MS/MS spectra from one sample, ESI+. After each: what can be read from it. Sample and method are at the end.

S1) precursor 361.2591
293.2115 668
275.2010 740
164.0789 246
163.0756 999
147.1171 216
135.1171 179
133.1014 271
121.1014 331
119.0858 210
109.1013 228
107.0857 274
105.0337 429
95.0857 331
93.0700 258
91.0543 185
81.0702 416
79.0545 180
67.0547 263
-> A weak lead: FA 18:1;O4 methyl ester, C19H36O6, [M+H]+. Confidence 0.57. Eluted at 249 s.
Annotated peaks: 293.2115 = C18H29O3+ (CH8O3 lost); 275.2010 = C18H27O2+ (CH10O4 lost); 163.0756 = C10H11O2+; 147.1171 = C11H15+; 135.1171 = C10H15+; 133.1014 = C10H13+; 119.0858 = C9H11+; 109.1013 = C8H13+; 107.0857 = C8H11+; 105.0337 = C7H5O+; 95.0857 = C7H11+; 93.0700 = C7H9+; 91.0543 = C7H7+; 81.0702 = C6H9+; 79.0545 = C6H7+; 67.0547 = C5H7+

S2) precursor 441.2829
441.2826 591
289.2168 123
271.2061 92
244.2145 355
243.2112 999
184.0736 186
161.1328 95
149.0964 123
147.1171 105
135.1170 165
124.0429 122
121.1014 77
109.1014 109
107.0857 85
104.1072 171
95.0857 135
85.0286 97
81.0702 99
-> Ion formula C22H42NaO7+; adduct and structure open. Another ion of the same compound would help confirm this. Eluted at 248 s.

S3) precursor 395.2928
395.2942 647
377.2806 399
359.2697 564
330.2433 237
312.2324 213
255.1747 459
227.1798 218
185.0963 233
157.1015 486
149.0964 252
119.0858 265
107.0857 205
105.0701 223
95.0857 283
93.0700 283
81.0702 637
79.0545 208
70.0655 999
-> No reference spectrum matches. No formula scored well. Low-mass fragments fit 157.1015 C12H13+, 149.0964 C10H13O+, 119.0858 C9H11+, 107.0857 C8H11+, 105.0701 C8H9+, 95.0857 C7H11+, 93.0700 C7H9+, 81.0702 C6H9+, 79.0545 C6H7+, 70.0655 C4H8N+. Often a marker: 70.0655 (proline immonium); isomers are possible. Eluted at 248 s.

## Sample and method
Organism: Mus musculus
Mass spectrometer: Q Exactive
This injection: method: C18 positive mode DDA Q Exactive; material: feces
Project: Maternal Infant Mouse Antibiotics
